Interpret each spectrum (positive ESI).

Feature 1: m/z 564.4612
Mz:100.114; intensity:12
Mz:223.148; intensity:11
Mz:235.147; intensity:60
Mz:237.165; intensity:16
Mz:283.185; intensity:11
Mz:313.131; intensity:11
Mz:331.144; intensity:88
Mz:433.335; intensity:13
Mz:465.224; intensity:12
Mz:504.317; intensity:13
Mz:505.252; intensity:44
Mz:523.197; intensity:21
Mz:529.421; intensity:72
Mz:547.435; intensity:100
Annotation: Losses from the precursor: NH3 to 547.435. Best ion formula, uncertain: C34H62NO5+. This scan alone may not settle the call. RT = 2.3 min

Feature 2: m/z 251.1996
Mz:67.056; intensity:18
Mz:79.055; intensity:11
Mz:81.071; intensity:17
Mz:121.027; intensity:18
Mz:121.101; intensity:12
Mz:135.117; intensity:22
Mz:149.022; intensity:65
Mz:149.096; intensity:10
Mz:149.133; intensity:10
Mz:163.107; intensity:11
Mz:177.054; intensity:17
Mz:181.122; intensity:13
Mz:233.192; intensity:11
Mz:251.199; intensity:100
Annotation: Fragments with one fitting formula: 135.117 C10H15+, 121.101 C9H13+, 79.055 C6H7+. No formula scored well. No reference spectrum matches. RT = 2.3 min

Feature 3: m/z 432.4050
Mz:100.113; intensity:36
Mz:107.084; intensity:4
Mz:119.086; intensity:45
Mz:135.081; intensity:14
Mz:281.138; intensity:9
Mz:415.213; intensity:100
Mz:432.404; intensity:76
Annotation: Fragments with one fitting formula: 119.086 C9H11+, 100.113 C6H14N+. No formula scored well. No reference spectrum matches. RT = 2.3 min

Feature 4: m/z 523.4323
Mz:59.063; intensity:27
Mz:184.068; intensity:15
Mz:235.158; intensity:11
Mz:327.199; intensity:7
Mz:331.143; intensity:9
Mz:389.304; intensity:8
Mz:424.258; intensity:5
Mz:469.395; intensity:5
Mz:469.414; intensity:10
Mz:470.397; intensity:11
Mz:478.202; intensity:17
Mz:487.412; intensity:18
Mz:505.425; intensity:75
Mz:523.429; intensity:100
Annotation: Losses from the precursor: H2O to 505.425, 2 H2O to 487.412. No formula scored well. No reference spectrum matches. RT = 2.3 min

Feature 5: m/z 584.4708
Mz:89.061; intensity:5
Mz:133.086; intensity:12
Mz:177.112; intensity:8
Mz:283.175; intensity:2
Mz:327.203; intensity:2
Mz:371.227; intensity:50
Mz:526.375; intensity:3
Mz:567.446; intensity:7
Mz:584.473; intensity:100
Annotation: Losses from the precursor: NH3 to 567.446. [M+NH4]+ of C30H62O9; a weak lead is CCCCCCCCCCCCCCOCCOCCOCCOCCOCCOCCOCCOCCO or something close to it. Likely class: Organooxygen compounds. (p = 0.51). RT = 2.3 min.
Chance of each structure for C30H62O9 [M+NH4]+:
0.39 CCCCCCCCCCCCCCOCCOCCOCCOCCOCCOCCOCCOCCO
0.05 CCCCCCCCCCCCC(C)OCCOCCOCCOCCOCCOCCOCCOCCO (in silico)
0.56 other

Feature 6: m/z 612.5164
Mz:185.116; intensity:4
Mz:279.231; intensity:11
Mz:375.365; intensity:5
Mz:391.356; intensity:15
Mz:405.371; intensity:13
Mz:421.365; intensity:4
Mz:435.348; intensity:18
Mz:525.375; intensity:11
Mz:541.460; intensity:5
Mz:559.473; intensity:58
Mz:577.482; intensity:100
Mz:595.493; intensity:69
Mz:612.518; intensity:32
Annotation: Losses from the precursor: NH3 to 595.493, H2O + NH3 to 577.482. Ion C36H70NO6+, likely [M+NH4]+ of C36H66O6; structure open. (p = 0.86). RT = 2.3 min

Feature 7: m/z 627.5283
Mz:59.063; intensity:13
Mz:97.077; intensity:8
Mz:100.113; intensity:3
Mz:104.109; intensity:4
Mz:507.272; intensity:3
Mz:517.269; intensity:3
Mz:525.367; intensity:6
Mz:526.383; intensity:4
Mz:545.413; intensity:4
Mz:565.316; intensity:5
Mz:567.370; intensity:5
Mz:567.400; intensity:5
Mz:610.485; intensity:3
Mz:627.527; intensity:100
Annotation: Best ion formula, uncertain: C36H71N2O6+. Another ion of the same compound would help confirm this. RT = 2.3 min

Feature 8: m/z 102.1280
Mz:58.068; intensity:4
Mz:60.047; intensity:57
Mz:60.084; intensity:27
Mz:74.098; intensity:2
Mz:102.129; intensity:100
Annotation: Best ion formula, uncertain: C6H16N+. RT = 2.3 min

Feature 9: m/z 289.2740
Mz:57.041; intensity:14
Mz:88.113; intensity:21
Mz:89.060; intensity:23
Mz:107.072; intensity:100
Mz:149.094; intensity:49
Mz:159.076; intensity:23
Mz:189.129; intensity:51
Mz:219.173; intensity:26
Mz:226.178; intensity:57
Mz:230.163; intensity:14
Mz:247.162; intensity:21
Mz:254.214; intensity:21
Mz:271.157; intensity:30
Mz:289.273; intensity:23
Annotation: Best ion formula, uncertain: C17H37O3+. This scan alone may not settle the call. RT = 2.3 min

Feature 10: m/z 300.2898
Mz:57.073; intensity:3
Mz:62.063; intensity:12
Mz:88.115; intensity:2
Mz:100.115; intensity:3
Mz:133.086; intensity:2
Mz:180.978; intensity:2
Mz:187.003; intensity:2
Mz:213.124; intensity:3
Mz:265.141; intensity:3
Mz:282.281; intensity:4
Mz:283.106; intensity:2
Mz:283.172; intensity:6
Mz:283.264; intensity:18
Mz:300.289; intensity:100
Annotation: Losses from the precursor: NH3 to 283.264. Ion formula C18H38NO2+; adduct and structure open. This scan alone may not settle the call. RT = 2.3 min

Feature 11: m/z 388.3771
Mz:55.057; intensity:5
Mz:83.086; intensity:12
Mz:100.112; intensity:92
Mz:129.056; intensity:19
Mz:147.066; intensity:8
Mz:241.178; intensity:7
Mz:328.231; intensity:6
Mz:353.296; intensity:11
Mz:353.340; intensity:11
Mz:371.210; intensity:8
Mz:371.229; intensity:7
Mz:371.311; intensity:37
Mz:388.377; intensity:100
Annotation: Losses from the precursor: H2O + NH3 to 353.340. Best ion formula, uncertain: C23H50NO3+. (p = 0.64). RT = 2.3 min

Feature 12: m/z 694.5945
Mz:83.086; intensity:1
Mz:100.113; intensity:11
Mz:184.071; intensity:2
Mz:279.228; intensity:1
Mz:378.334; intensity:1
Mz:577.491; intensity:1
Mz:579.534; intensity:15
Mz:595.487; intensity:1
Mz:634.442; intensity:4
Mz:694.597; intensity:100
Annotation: Fragments with one fitting formula: 100.113 C6H14N+, 83.086 C6H11+. No formula scored well. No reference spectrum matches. RT = 2.4 min

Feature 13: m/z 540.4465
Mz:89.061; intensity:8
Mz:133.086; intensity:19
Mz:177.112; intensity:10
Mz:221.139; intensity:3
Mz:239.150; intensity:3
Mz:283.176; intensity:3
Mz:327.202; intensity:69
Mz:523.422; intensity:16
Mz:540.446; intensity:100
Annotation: Losses from the precursor: NH3 to 523.422. Ion C28H62NO8+, likely [M+NH4]+ of C28H58O8; structure open. (p = 0.87). RT = 2.4 min.
Chance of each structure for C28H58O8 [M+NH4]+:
0.26 CCCCCCCCCCCCCCOCCOCCOCCOCCOCCOCCOCCO
0.06 CCCCCCCCCCCCC(C)OCCOCCOCCOCCOCCOCCOCCO (in silico)
0.68 other

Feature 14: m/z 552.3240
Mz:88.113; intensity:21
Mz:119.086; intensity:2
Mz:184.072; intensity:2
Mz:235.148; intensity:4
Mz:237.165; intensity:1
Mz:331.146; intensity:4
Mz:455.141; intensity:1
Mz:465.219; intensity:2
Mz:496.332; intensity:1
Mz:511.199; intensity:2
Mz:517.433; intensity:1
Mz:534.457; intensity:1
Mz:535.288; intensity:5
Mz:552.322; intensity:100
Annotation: Fragments with one fitting formula: 119.086 C9H11+, 88.113 C5H14N+. No formula scored well. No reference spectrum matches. RT = 2.4 min

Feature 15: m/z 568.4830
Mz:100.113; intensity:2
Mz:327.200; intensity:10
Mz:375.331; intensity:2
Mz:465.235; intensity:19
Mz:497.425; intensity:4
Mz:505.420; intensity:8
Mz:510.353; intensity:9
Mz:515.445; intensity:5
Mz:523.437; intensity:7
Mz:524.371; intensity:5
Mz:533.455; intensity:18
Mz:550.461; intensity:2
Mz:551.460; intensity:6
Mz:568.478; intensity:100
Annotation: Losses from the precursor: NH3 to 551.460. Fragments with one fitting formula: 100.113 C6H14N+. No formula scored well. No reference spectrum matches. RT = 2.4 min

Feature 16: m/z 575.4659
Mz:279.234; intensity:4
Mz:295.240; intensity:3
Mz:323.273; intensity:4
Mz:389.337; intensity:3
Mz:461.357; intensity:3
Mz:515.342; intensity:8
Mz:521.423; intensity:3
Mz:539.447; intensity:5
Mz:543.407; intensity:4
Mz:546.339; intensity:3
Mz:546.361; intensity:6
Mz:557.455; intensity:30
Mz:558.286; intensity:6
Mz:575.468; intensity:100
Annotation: Losses from the precursor: H2O to 557.455, 2 H2O to 539.447. Best ion formula, uncertain: C36H63O5+. (p = 0.83). RT = 2.4 min

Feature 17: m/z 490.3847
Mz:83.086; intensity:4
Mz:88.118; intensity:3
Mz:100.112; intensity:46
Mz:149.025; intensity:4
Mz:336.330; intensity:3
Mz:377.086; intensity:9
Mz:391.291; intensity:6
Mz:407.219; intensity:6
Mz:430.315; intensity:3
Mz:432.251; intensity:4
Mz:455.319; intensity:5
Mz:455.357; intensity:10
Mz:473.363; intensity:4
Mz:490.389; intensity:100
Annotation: Fragments with one fitting formula: 100.112 C6H14N+, 83.086 C6H11+. No formula scored well. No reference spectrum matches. RT = 2.4 min

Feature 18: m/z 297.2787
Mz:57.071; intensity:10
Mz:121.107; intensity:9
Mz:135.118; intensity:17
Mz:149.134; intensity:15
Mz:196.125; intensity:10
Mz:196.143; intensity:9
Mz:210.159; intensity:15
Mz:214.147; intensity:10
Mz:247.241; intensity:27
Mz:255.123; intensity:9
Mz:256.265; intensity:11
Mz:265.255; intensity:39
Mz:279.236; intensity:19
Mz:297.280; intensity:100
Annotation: No formula scored well. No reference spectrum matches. RT = 2.4 min

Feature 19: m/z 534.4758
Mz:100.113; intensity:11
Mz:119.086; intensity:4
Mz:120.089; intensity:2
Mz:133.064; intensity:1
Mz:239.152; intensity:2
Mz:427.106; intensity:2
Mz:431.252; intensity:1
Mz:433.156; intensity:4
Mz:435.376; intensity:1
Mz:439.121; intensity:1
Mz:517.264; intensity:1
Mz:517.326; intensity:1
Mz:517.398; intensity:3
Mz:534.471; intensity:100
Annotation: Fragments with one fitting formula: 119.086 C9H11+, 100.113 C6H14N+. No formula scored well. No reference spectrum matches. RT = 2.5 min

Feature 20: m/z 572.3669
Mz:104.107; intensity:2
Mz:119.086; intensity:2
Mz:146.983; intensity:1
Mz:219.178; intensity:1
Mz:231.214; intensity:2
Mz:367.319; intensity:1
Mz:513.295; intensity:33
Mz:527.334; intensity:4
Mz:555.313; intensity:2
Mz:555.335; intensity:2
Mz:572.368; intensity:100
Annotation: Losses from the precursor: C3H9N to 513.295. Ion C28H56NNaO7P+, likely [M+Na]+ of C28H56NO7P; structure open. Likely class: Glycerophospholipids. (p = 0.91). RT = 2.5 min

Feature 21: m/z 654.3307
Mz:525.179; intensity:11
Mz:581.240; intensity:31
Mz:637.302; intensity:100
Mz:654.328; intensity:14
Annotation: Tentatively CC(C)(C)c1ccc(OP2(=O)OCC3(CO2)COP(=O)(Oc2ccc(C(C)(C)C)cc2C(C)(C)C)OC3)c(C(C)(C)C)c1 (C33H50O8P2, [M+NH4]+). (p = 0.63). RT = 2.5 min.
Chance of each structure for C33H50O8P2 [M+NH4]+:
0.63 CC(C)(C)c1ccc(OP2(=O)OCC3(CO2)COP(=O)(Oc2ccc(C(C)(C)C)cc2C(C)(C)C)OC3)c(C(C)(C)C)c1
0.37 other

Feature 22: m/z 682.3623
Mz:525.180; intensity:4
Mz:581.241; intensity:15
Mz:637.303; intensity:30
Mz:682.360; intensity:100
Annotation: Formula candidates: C35H56NO10S+ (95% of fragment height). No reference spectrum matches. RT = 2.5 min

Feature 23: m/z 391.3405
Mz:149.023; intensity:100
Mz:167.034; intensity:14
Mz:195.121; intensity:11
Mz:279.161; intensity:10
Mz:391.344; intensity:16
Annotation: Ion formula C22H47O5+; adduct and structure open. This scan alone may not settle the call. RT = 2.5 min

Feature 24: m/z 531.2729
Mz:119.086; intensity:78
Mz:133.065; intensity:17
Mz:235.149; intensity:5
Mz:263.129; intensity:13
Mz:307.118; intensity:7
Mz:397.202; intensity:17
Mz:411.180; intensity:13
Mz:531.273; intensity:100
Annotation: Best ion formula, uncertain: C33H39O6+. Another ion of the same compound would help confirm this. (p = 0.65). RT = 2.5 min

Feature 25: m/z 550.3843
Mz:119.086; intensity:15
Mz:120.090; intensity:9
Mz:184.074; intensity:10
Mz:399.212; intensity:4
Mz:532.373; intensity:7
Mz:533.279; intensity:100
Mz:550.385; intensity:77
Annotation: Ion formula C28H57NO7P+; adduct and structure open. RT = 2.5 min

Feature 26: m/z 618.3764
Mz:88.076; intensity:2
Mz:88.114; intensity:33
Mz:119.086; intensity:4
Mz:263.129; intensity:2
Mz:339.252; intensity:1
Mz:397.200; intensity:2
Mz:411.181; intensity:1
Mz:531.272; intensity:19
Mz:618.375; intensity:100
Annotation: Best ion formula, uncertain: C29H58NNaO9P+. Another ion of the same compound would help confirm this. RT = 2.6 min

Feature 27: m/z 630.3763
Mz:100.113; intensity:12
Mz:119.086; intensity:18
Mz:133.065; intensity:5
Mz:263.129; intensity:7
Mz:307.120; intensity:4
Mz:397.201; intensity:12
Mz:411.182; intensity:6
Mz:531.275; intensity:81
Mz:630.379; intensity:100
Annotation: Fragments with one fitting formula: 119.086 C9H11+, 100.113 C6H14N+. Formula candidates: C32H57NO9P+ (97% of fragment height); C39H52NO6+ (97% of fragment height). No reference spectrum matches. RT = 2.6 min

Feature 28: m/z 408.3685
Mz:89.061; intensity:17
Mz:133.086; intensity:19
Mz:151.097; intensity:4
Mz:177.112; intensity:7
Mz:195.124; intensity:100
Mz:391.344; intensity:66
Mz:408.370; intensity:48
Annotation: Losses from the precursor: NH3 to 391.344. [M+NH4]+ of C22H46O5; a weak lead is 2-[2-[2-(2-tetradecoxyethoxy)ethoxy]ethoxy]ethanol, CCCCCCCCCCCCCCOCCOCCOCCOCCO or something close to it. Likely class: Organooxygen compounds. (p = 0.51). RT = 2.6 min.
Chance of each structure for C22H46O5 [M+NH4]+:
0.51 2-[2-[2-(2-tetradecoxyethoxy)ethoxy]ethoxy]ethanol, CCCCCCCCCCCCCCOCCOCCOCCOCCO
0.49 other

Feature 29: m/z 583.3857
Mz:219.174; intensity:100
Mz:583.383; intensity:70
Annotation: Best ion formula, uncertain: C33H51N4O5+. (p = 0.57). RT = 2.6 min.
Chance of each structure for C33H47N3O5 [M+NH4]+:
0.46 CC(C)(C)c1cc(Cn2c(=O)[nH]c(=O)n(Cc3cc(C(C)(C)C)c(O)c(C(C)(C)C)c3)c2=O)cc(C(C)(C)C)c1O
0.54 other

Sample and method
Organism or sample type: Homo sapiens
Method: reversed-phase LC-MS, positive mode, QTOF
Material: plasma
Treatment: rest
Clinical group: healthy control
Project: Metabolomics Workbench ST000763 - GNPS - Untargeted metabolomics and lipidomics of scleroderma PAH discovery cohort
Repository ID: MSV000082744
